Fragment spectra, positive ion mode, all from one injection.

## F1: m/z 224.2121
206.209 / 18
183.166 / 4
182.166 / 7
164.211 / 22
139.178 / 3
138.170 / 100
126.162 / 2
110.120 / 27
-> Ion formula C13H26N3+; adduct and structure open. A better scan would help confirm this. Some main peaks are unassigned, so the spectrum may be mixed. Elutes at 80.5 min.

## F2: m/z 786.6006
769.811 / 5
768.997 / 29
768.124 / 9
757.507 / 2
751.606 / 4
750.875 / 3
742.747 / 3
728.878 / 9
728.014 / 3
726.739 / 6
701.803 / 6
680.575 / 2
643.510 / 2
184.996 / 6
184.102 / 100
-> Best ion formula, uncertain: C44H85NO8P+. Elutes at 79.7 min.

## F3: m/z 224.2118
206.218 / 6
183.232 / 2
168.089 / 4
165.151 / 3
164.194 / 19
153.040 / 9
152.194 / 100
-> Ion formula C13H26N3+; adduct and structure open. A better scan would help confirm this. Some main peaks are unassigned, so the spectrum may be mixed. Elutes at 79.5 min.

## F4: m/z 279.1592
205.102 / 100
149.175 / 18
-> Best ion formula, uncertain: C16H23O4+. A better scan would help confirm this. Elutes at 80.0 min.

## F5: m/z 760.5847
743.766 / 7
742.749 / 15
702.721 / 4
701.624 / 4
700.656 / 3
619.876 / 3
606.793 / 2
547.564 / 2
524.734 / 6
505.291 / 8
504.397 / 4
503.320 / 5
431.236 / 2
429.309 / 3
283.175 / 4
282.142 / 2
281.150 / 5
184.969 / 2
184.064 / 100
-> Best ion formula, uncertain: C42H83NO8P+. Elutes at 80.2 min.
Peak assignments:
- 281.150 C12H26O5P+
- 505.291 C25H46O8P+

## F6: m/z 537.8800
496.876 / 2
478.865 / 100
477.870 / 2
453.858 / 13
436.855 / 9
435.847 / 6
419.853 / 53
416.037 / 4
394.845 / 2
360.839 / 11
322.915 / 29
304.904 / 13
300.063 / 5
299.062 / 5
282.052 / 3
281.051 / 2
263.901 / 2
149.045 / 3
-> Reads as inorganic or metal-containing ion. Elutes at 80.1 min.

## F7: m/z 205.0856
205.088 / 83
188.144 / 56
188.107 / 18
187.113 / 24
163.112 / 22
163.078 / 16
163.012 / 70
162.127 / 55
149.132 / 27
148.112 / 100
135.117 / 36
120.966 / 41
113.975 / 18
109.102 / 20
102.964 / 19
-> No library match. No confident formula. Fragments with one fitting formula: 109.102 C8H13+. Elutes at 79.4 min.

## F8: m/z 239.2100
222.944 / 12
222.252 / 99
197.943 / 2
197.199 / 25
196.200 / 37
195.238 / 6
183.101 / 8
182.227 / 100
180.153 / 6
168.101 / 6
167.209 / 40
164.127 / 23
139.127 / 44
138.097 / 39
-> Ion formula C14H27N2O+; adduct and structure open. A better scan would help confirm this. Some main peaks are unassigned, so the spectrum may be mixed. Elutes at 79.6 min.

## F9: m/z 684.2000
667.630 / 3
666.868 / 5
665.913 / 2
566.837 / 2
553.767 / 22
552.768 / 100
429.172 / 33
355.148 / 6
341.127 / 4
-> Reads as siloxane background ion. A better scan would help confirm this. Elutes at 80.3 min.

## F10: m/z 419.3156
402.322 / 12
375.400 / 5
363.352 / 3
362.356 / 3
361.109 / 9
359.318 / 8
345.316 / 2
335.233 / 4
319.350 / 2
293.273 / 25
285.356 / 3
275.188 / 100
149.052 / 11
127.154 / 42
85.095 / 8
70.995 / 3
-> Best ion formula, uncertain: C26H43O4+. A better scan would help confirm this. Some main peaks are unassigned, so the spectrum may be mixed. Elutes at 80.5 min.

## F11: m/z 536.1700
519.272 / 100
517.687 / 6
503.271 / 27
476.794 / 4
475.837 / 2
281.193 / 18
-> Reads as siloxane background ion. A better scan would help confirm this. Elutes at 80.6 min.

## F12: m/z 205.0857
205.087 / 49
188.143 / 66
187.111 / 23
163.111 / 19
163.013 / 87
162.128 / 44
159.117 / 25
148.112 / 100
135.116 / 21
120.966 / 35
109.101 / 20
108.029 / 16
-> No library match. No confident formula. Elutes at 80.4 min.

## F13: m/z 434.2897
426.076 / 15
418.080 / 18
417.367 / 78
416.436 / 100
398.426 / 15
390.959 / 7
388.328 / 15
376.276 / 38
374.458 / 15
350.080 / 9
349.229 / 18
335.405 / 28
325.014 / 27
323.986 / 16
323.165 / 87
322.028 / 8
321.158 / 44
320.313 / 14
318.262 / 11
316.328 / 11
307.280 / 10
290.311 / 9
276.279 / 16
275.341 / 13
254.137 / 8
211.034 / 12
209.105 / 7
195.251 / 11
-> Best ion formula, uncertain: C25H40NO5+. Some main peaks are unassigned, so the spectrum may be mixed. Elutes at 79.9 min.

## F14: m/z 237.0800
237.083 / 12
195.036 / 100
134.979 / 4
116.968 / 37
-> Reads as calcium adduct ion (CaC8H21O3S+). Elutes at 80.0 min.

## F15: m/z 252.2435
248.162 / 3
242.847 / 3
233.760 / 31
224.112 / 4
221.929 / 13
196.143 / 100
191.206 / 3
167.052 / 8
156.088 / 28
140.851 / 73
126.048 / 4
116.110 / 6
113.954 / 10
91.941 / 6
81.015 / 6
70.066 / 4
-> Ion formula C15H30N3+; adduct and structure open. A better scan would help confirm this. Some main peaks are unassigned, so the spectrum may be mixed. Elutes at 79.7 min.

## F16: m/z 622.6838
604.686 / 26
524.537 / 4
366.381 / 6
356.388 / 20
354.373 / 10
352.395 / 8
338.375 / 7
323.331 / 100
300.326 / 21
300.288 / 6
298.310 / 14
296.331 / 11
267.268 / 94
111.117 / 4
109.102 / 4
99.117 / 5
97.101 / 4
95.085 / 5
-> Reads as inorganic or metal-containing ion. A better scan would help confirm this. Elutes at 80.3 min.

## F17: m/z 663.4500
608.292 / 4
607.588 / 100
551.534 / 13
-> Ion formula C42H64O4P+; adduct and structure open. A better scan would help confirm this. Some main peaks are unassigned, so the spectrum may be mixed. Elutes at 80.1 min.

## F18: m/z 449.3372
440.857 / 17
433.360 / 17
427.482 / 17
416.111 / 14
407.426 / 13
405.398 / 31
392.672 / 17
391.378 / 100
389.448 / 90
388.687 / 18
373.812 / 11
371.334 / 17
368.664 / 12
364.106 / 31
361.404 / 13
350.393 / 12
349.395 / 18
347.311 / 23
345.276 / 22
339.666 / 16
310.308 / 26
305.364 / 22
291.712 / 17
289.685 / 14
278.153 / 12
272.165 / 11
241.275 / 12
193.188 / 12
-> Best ion formula, uncertain: C26H45N2O4+. A better scan would help confirm this. Some main peaks are unassigned, so the spectrum may be mixed. Elutes at 80.0 min.

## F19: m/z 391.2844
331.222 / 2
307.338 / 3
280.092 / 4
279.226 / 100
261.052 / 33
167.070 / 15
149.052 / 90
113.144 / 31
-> Reads as siloxane background ion. A better scan would help confirm this. Elutes at 79.6 min.

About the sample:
Sample origin: Homo sapiens
Instrument: LTQ Orbitrap Velos
Treatment: icMERS-CoV infection
Method: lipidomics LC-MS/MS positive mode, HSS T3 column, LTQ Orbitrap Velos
Time: 36 h
Material: primary human airway epithelial cells
Data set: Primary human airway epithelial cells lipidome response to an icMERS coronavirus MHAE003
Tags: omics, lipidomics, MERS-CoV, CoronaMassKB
